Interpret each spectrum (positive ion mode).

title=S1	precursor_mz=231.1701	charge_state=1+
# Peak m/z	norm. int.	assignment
70.0656	12	C4H8N+ (C7H15NO3 lost)
72.0813	33	C4H10N+ (C7H13NO3 lost)
74.0604	7	C3H8NO+ (C8H15NO2 lost)
84.0450	8	C4H6NO+ (C7H17NO2 lost)
84.0810	26	C5H10N+ (C6H13NO3 lost)
86.0969	100	C5H12N+ (C6H11NO3 lost)
100.0760	14	C5H10NO+ (C6H13NO2 lost)
116.0702	9	C5H10NO2+ (C6H13NO lost)
120.0805	15	C8H10N+ (C3H13NO3 lost)
128.1069	10	C7H14NO+ (C4H9NO2 lost)
132.1009	8
167.0812	6
217.1557	6	C10H21N2O3+ (CH2 lost)
225.2420	8
END
Tentatively H-Ile-Val-OH, CCC(C)C(N)C(=O)NC(C(=O)O)C(C)C or a related isomer (C11H22N2O3, [M+H]+). Likely class: Carboxylic acids and derivatives. Estimated probability 0.56. RT 0.4 min.
Possible structures for C11H22N2O3 [M+H]+ (probability): H-Ile-Val-OH, CCC(C)C(N)C(=O)NC(C(=O)O)C(C)C 0.11; Leucylvaline, CC(C)CC(N)C(=O)NC(C(=O)O)C(C)C 0.09; not listed 0.80

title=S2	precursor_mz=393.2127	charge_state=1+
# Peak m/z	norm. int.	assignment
86.0972	12	C5H12N+
120.0811	100	C8H10N+
138.1632	5
141.1015	11	C7H13N2O+
166.0864	53	C9H12NO2+
169.0965	8	C8H13N2O2+
177.1245	6	C7H17N2O3+
211.1075	58	C10H15N2O3+ (C9H14N2O2 lost)
228.1341	9	C10H18N3O3+ (C9H11NO2 lost)
309.1776	6
334.8147	5
END
Tentatively Asn-Leu-Phe, CC(C)CC(NC(=O)C(N)CC(N)=O)C(=O)NC(Cc1ccccc1)C(=O)O or a related isomer (C19H28N4O5, [M+H]+). Estimated probability 0.51. RT 0.4 min.
Possible structures for C19H28N4O5 [M+H]+ (probability): Asn-Leu-Phe, CC(C)CC(NC(=O)C(N)CC(N)=O)C(=O)NC(Cc1ccccc1)C(=O)O 0.10; not listed 0.90

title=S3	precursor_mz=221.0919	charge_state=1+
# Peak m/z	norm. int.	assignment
91.0579	7
130.0653	21	C9H8N+ (C2H5NO3 lost)
132.0445	13	C8H6NO+ (C3H7NO2 lost)
147.0635	5
157.0761	13	C10H9N2+ (CH2O2 + H2O lost)
158.0601	47	C10H8NO+ (CH5NO2 lost)
175.0866	100	C10H11N2O+ (CH2O2 lost)
204.0658	4	C11H10NO3+ (NH3 lost)
221.0921	16	C11H13N2O3+ precursor
END
Tentatively Oxindolylalanine, NC(CC1C(=O)Nc2ccccc21)C(=O)O (C11H12N2O3, [M+H]+). Likely class: Indoles and derivatives. Estimated probability 0.64. RT 0.4 min.
Possible structures for C11H12N2O3 [M+H]+ (probability): Oxindolylalanine, NC(CC1C(=O)Nc2ccccc21)C(=O)O 0.64; O=C(O)C1CC2c3ccccc3NOC2N1 0.04; 2-(3-amino-2-oxo-3,4-dihydro-1H-quinolin-4-yl)acetic acid, NC1C(=O)Nc2ccccc2C1CC(=O)O 0.04; O=C(O)C1CC2(O)c3ccccc3NC2N1 0.03; not listed 0.25

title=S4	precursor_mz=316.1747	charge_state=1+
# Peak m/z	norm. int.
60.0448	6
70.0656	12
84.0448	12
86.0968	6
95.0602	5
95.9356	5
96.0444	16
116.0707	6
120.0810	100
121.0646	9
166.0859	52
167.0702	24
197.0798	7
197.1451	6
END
Small ions: 121.0646 C8H9O+, 120.0810 C8H10N+, 116.0707 C5H10NO2+, 96.0444 C5H6NO+, 86.0968 C5H12N+, 84.0448 C4H6NO+, 70.0656 C4H8N+, 60.0448 C2H6NO+. No formula scored well. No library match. RT 0.4 min.

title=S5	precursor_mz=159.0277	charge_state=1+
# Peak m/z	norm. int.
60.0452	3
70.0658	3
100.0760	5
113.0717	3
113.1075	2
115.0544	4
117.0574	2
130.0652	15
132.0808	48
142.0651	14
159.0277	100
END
Composition C5H4N4NaO+; not identified further. Another ion of the same compound would help confirm this. RT 0.3 min.

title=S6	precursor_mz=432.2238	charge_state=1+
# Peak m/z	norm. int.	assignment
118.0657	5	C8H8N+
144.0804	5	C10H10N+
146.0604	27	C9H8NO+
159.0907	4
188.0706	100	C11H10NO2+
205.0972	17	C11H13N2O2+
211.1067	4
END
Tentatively CC(C)CC(NC(=O)C(N)CC(N)=O)C(=O)NC(Cc1c[nH]c2ccccc12)C(=O)O or a related isomer (C21H29N5O5, [M+H]+). Estimated probability 0.52. RT 0.5 min.
Possible structures for C21H29N5O5 [M+H]+ (probability): CC(C)CC(NC(=O)C(N)CC(N)=O)C(=O)NC(Cc1c[nH]c2ccccc12)C(=O)O 0.23; CCC(C)C(NC(=O)C(N)CC(N)=O)C(=O)NC(Cc1c[nH]c2ccccc12)C(=O)O 0.07; not listed 0.70

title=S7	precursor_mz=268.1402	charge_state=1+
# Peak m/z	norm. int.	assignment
86.0970	20	C5H12N+ (C6H6N4O3 lost)
132.1020	11	C6H14NO2+ (C5H4N4O lost)
136.0619	25	C5H6N5+ (C6H12O3 lost)
137.0458	100	C5H5N4O+ (C6H13NO2 lost)
END
Likely formula C11H17N5O3 ([M+H]+, ion C11H18N5O3+). Estimated probability 0.90. RT 0.3 min.

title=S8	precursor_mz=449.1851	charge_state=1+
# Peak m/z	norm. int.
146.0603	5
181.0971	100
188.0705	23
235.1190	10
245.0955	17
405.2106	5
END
Ranked ion formulas (unconfirmed): C21H29N4O5S+ (86% of fragment height). The first would be C21H28N4O5S as [M+H]+. If C21H29N4O5S+: assigned ions: 245.0955 C10H17N2O3S+, 235.1190 C11H15N4O2+, 188.0705 C11H10NO2+, 181.0971 C9H13N2O2+, 146.0603 C9H8NO+. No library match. RT 0.4 min.

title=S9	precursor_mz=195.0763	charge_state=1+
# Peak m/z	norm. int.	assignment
70.0657	11	C4H8N+ (C5H3NO3 lost)
89.0602	4
125.0711	100	C6H9N2O+ (C3H2O2 lost)
153.0659	17	C7H9N2O2+ (C2H2O lost)
167.1178	7
195.0766	32	C9H11N2O3+ precursor
END
Tentatively O=C(O)CC1NC(=O)C2CCCN2C1=O or a related isomer (C9H12N2O4, [M+H-H2O]+). Estimated probability 0.60. RT 0.4 min.
Possible structures for C9H12N2O4 [M+H-H2O]+ (probability): O=C(O)CC1NC(=O)C2CCCN2C1=O 0.60; not listed 0.40

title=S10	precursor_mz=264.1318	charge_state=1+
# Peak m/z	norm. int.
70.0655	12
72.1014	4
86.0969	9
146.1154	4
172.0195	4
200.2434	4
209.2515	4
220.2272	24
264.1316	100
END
Composition C11H19N3NaO3+; not identified further. Another ion of the same compound would help confirm this. RT 0.5 min.

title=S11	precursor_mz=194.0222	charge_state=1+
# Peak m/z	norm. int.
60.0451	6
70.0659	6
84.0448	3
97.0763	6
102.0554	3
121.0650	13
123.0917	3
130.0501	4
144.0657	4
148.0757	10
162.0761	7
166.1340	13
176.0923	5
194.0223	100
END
Small ions: 130.0501 C5H8NO3+, 102.0554 C4H8NO2+, 84.0448 C4H6NO+. No formula scored well. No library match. RT 0.3 min.

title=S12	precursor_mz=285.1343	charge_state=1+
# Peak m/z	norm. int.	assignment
82.0532	8
83.0609	7	C4H7N2+
110.0716	100	C5H8N3+ (C10H9NO2 lost)
120.0809	25	C8H10N+ (C7H7N3O2 lost)
166.0612	21	C7H8N3O2+ (C8H9N lost)
212.1180	35	C13H14N3+ (C2H3NO2 lost)
257.1396	20	C14H17N4O+ (CO lost)
268.1082	10	C15H14N3O2+ (NH3 lost)
285.1344	78	C15H17N4O2+ precursor
END
Likely CYCLO(-HIS-PHE), O=C1NC(Cc2cnc[nH]2)C(=O)NC1Cc1ccccc1 or a close isomer (C15H16N4O2, [M+H]+). Likely class: Carboxylic acids and derivatives. Estimated probability 0.71. RT 0.5 min.
Possible structures (probability): CYCLO(-HIS-PHE), O=C1NC(Cc2cnc[nH]2)C(=O)NC1Cc1ccccc1 as [M+H]+ 0.71; Phe-his, NC(Cc1ccccc1)C(=O)NC(Cc1cnc[nH]1)C(=O)O as [M+H-H2O]+ 0.09; not listed 0.20

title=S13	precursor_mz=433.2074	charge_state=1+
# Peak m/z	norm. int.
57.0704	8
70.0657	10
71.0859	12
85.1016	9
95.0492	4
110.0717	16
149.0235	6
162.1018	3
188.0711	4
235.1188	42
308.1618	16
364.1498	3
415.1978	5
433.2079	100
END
Losses from the precursor: H2O to 415.1978. Small ions: 110.0717 C5H8N3+, 95.0492 C6H7O+, 85.1016 C6H13+, 71.0859 C5H11+, 70.0657 C4H8N+, 57.0704 C4H9+. Ranked ion formulas (unconfirmed): C21H29N4O6+ (83% of fragment height). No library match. RT 0.4 min.

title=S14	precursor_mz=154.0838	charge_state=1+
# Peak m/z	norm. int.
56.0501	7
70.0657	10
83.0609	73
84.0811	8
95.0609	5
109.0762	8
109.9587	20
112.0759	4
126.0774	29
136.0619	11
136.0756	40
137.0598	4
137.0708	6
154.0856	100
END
Composition C6H13NNaO2+; not identified further. Another ion of the same compound would help confirm this. RT 0.3 min.

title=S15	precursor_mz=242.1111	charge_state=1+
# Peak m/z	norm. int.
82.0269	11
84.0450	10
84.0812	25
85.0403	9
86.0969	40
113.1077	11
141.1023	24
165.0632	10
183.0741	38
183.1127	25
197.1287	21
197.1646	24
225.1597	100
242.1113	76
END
Small ions: 141.1023 C7H13N2O+, 113.1077 C6H13N2+, 86.0969 C5H12N+, 85.0403 C3H5N2O+, 84.0812 C5H10N+, 84.0450 C4H6NO+. No formula scored well. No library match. RT 0.3 min.

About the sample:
The study covers: Botrytis cinerea, Bacillus subtilis
Acquired on: Q Exactive HF
Sample: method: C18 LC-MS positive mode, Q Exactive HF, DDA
Dataset: Botrytis-Bacillus - Interaction
